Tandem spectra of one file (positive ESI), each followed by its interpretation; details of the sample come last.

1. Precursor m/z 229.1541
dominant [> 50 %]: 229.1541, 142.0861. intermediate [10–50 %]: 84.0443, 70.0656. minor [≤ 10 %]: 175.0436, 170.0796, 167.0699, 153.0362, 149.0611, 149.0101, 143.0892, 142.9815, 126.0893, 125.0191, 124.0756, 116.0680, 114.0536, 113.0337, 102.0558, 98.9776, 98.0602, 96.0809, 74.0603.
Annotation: Tentatively Tmap, CC(C(=O)N1CCCC1C(=O)[O-])[N+](C)(C)C (C11H21N2O3, [M]+). RT = 0.3 min.
Structure candidates, most likely first: Tmap, CC(C(=O)N1CCCC1C(=O)[O-])[N+](C)(C)C as [M]+, p=0.65 | C[N+](C)(C)CCC(=O)N1CCCC1C(=O)O as [M]+ (in silico), p=0.03 | none of these, p=0.32
Peak formulas, by exact mass: m/z 70.0656 C4H8N+ | m/z 84.0443 C4H6NO+ | m/z 96.0809 C6H10N+ | m/z 98.0602 C5H8NO+ | m/z 124.0756 C7H10NO+ | m/z 142.0861 C7H12NO2+ (loss of C4H9NO) | m/z 229.1541 precursor

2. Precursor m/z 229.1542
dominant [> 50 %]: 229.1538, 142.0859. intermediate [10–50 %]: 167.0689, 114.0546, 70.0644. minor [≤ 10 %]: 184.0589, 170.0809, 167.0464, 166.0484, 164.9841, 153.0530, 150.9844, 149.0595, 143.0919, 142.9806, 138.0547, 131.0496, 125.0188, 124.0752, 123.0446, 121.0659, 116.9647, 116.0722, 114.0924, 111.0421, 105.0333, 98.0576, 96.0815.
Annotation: Composition C11H21N2O3+; not identified further. A better scan would help confirm this. RT = 0.4 min.
Structure candidates, most likely first: Tmap, CC(C(=O)N1CCCC1C(=O)[O-])[N+](C)(C)C as [M]+, p=0.30 | C[N+](C)(C)CCC(=O)N1CCCC1C(=O)O as [M]+ (in silico), p=0.03 | none of these, p=0.67
Peak formulas, by exact mass: m/z 70.0644 C4H8N+ | m/z 96.0815 C6H10N+ | m/z 105.0333 C7H5O+ | m/z 114.0546 C5H8NO2+ | m/z 123.0446 C7H7O2+ | m/z 124.0752 C7H10NO+ | m/z 142.0859 C7H12NO2+ (loss of C4H9NO) | m/z 170.0809 C8H12NO3+ (loss of C3H9N) | m/z 229.1538 precursor

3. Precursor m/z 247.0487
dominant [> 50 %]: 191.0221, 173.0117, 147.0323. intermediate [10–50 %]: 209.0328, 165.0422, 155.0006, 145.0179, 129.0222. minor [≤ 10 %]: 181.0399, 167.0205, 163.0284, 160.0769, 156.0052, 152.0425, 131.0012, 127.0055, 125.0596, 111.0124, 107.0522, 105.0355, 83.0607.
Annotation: Probably not a sample metabolite as such: calcium adduct ion, CaC8H15O6+. RT = 0.5 min

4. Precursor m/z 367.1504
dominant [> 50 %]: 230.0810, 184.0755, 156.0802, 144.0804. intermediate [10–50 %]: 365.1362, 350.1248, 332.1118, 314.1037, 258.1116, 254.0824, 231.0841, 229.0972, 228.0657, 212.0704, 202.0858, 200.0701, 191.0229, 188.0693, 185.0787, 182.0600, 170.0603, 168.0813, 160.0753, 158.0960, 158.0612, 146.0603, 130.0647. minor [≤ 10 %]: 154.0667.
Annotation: Losses from the precursor: NH3 to 350.1248, H2O + NH3 to 332.1118. Formula candidates: C17H23N2O7+ (92% of fragment height). Under C17H23N2O7+: fragments: 350.1248 C17H20NO7+, 332.1118 C17H18NO6+, 314.1037 C17H16NO5+, 258.1116 C15H16NO3+, 254.0824 C15H12NO3+, 230.0810 C13H12NO3+, 229.0972 C13H13N2O2+, 202.0858 C12H12NO2+, 200.0701 C12H10NO2+, 188.0693 C11H10NO2+, 184.0755 C12H10NO+, 182.0600 C12H8NO+, 170.0603 C11H8NO+, 168.0813 C12H10N+, 160.0753 C10H10NO+, 158.0960 C11H12N+, 156.0802 C11H10N+, 146.0603 C9H8NO+, 144.0804 C10H10N+, 130.0647 C9H8N+. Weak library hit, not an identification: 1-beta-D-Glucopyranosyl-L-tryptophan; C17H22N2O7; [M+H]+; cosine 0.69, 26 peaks. RT = 0.5 min

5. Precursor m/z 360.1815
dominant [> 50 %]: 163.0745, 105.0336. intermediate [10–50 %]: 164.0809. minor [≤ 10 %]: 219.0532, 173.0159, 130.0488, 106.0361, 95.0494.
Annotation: Tentatively Di(propylene glycol) dibenzoate, CC(COCC(C)OC(=O)c1ccccc1)OC(=O)c1ccccc1 (C20H22O5, [M+NH4]+). Class: Benzene and substituted derivatives. RT = 0.6 min.
Structure candidates for C20H22O5 [M+NH4]+, most likely first: Di(propylene glycol) dibenzoate, CC(COCC(C)OC(=O)c1ccccc1)OC(=O)c1ccccc1, p=0.62 | 2-(2-benzoyloxypropoxy)propyl benzoate, CC(COC(=O)c1ccccc1)OCC(C)OC(=O)c1ccccc1, p=0.14 | 2-(1-benzoyloxypropan-2-yloxy)propyl benzoate, CC(COC(=O)c1ccccc1)OC(C)COC(=O)c1ccccc1, p=0.06 | 3-(3-benzoyloxypropoxy)propyl benzoate, O=C(OCCCOCCCOC(=O)c1ccccc1)c1ccccc1, p=0.04 | none of these, p=0.14
Peak formulas, by exact mass: m/z 95.0494 C6H7O+ | m/z 105.0336 C7H5O+ | m/z 163.0745 C10H11O2+

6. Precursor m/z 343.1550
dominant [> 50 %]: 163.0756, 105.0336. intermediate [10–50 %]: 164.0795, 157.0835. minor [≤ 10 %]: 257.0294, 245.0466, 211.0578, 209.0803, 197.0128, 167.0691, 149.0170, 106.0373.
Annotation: Tentatively Di(propylene glycol) dibenzoate, CC(COCC(C)OC(=O)c1ccccc1)OC(=O)c1ccccc1 (C20H22O5, [M+H]+). RT = 0.9 min.
Structure candidates for C20H22O5 [M+H]+, most likely first: Di(propylene glycol) dibenzoate, CC(COCC(C)OC(=O)c1ccccc1)OC(=O)c1ccccc1, p=0.59 | 2-(2-benzoyloxypropoxy)propyl benzoate, CC(COC(=O)c1ccccc1)OCC(C)OC(=O)c1ccccc1, p=0.11 | 3-(3-benzoyloxypropoxy)propyl benzoate, O=C(OCCCOCCCOC(=O)c1ccccc1)c1ccccc1, p=0.10 | 2-(1-benzoyloxypropan-2-yloxy)propyl benzoate, CC(COC(=O)c1ccccc1)OC(C)COC(=O)c1ccccc1, p=0.09 | none of these, p=0.11
Peak formulas, by exact mass: m/z 105.0336 C7H5O+ | m/z 163.0756 C10H11O2+ | m/z 209.0803 C11H13O4+

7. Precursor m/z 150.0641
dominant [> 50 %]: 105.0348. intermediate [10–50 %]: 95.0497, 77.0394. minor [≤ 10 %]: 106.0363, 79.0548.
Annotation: Unassigned. RT = 1.2 min

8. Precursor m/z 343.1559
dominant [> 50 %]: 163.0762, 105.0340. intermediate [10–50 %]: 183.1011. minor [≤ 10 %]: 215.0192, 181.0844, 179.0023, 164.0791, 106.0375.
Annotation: Tentatively Di(propylene glycol) dibenzoate, CC(COCC(C)OC(=O)c1ccccc1)OC(=O)c1ccccc1 (C20H22O5, [M+H]+). RT = 1.4 min.
Structure candidates for C20H22O5 [M+H]+, most likely first: Di(propylene glycol) dibenzoate, CC(COCC(C)OC(=O)c1ccccc1)OC(=O)c1ccccc1, p=0.60 | 2-(2-benzoyloxypropoxy)propyl benzoate, CC(COC(=O)c1ccccc1)OCC(C)OC(=O)c1ccccc1, p=0.11 | 3-(3-benzoyloxypropoxy)propyl benzoate, O=C(OCCCOCCCOC(=O)c1ccccc1)c1ccccc1, p=0.10 | 2-(1-benzoyloxypropan-2-yloxy)propyl benzoate, CC(COC(=O)c1ccccc1)OC(C)COC(=O)c1ccccc1, p=0.09 | none of these, p=0.10
Peak formulas, by exact mass: m/z 105.0340 C7H5O+ | m/z 163.0762 C10H11O2+ | m/z 183.1011 C10H15O3+

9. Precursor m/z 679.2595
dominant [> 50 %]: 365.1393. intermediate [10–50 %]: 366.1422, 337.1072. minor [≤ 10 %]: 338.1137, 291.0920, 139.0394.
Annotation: Formula candidates: C33H43O15+ (100% of fragment height). Top candidate: [M+H]+ of C33H42O15. Under C33H43O15+: fragment formulas: 365.1393 C22H21O5+, 337.1072 C20H17O5+. RT = 1.5 min

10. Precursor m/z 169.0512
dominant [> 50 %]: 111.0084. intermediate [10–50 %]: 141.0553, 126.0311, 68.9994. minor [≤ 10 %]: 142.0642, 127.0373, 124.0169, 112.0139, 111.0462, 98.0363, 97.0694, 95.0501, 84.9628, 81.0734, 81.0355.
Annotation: Tentatively 2,6-Dimethoxyquinone, COC1=CC(=O)C=C(OC)C1=O (C8H8O4, [M+H]+). Class: Organooxygen compounds. RT = 1.7 min.
Structure candidates for C8H8O4 [M+H]+, most likely first: 2,6-Dimethoxyquinone, COC1=CC(=O)C=C(OC)C1=O, p=0.60 | 2,5-Dimethoxy-1,4-benzoquinone, COC1=CC(=O)C(OC)=CC1=O, p=0.14 | 4,5-dimethoxycyclohexa-3,5-diene-1,2-dione, COC1=CC(=O)C(=O)C=C1OC, p=0.05 | 3,5-dimethoxycyclohexa-3,5-diene-1,2-dione, COC1=CC(=O)C(=O)C(OC)=C1, p=0.04 | none of these, p=0.17
Peak formulas, by exact mass: m/z 95.0501 C6H7O+ (loss of C2H2O3) | m/z 111.0084 C5H3O3+ (loss of C3H6O) | m/z 126.0311 C6H6O3+• | m/z 141.0553 C7H9O3+ (loss of CO)

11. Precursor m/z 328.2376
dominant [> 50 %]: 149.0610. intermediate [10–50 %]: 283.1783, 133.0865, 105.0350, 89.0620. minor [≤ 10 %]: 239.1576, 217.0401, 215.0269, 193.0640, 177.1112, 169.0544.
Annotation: Losses from the precursor: C2H7N to 283.1783. RT = 2.1 min

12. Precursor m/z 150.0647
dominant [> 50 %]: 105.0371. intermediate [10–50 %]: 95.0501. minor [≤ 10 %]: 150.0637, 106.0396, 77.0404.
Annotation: Ion C7H8N3O+, likely [M+H]+ of C7H7N3O; structure open. Much of the strong signal is not assigned to this ion. RT = 2.2 min

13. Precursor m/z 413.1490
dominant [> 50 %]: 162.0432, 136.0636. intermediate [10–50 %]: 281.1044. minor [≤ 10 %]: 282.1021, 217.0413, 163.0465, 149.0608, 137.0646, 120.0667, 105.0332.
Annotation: Likely metal adduct ion. RT = 2.2 min

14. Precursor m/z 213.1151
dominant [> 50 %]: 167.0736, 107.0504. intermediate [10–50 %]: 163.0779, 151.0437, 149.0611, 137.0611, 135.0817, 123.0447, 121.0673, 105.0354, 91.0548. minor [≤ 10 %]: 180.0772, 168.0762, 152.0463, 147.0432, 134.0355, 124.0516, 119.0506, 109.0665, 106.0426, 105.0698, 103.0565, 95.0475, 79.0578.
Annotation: Losses from the precursor: C2H6O to 167.0736. Fragments with one fitting formula: 105.0698 C8H9+, 91.0548 C7H7+. RT = 2.4 min

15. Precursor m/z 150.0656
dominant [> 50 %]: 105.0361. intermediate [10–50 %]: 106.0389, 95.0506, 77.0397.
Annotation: Ion C7H8N3O+, likely [M+H]+ of C7H7N3O; structure open. Much of the strong signal is not assigned to this ion. RT = 2.4 min

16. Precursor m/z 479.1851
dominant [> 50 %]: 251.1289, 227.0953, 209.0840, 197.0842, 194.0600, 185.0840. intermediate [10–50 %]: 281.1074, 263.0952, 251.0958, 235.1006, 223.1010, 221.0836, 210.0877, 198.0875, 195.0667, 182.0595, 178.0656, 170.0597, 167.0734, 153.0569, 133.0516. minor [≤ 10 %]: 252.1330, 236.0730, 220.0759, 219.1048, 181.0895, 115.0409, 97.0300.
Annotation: Formula candidates: C23H31N2O7S+ (100% of fragment height). RT = 2.5 min

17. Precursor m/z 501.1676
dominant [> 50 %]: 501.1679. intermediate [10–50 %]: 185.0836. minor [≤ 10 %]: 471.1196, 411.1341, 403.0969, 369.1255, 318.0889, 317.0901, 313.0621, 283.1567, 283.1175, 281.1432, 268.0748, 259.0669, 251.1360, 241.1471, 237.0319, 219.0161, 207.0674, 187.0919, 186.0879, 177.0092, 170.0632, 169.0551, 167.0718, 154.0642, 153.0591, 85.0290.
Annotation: Losses from the precursor: C5H8O4 to 369.1255. Fragments with one fitting formula: 85.0290 C4H5O2+. RT = 2.5 min

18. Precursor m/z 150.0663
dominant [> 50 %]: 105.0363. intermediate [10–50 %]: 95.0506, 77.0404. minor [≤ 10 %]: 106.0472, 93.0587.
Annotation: Ion formula probably C7H8N3O+. A better scan would help confirm this. Much of the strong signal is not assigned to this ion. RT = 2.8 min

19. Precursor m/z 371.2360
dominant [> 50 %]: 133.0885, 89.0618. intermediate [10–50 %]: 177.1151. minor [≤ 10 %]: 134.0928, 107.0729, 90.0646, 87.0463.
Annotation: Composition C19H35N2O3S+; not identified further. May be an in-source fragment. Much of the strong signal is not assigned to this ion. RT = 2.8 min

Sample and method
Organism or sample type: Homo sapiens
MS platform: maXis
Study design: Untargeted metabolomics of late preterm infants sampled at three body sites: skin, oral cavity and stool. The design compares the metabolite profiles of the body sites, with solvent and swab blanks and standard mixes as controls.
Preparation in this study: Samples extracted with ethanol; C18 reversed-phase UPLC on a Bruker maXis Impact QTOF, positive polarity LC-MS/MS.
Clinical group: healthy late preterm infant
Material: feces
Method: C18 RP-UPLC maXis Impact positive mode
Accession: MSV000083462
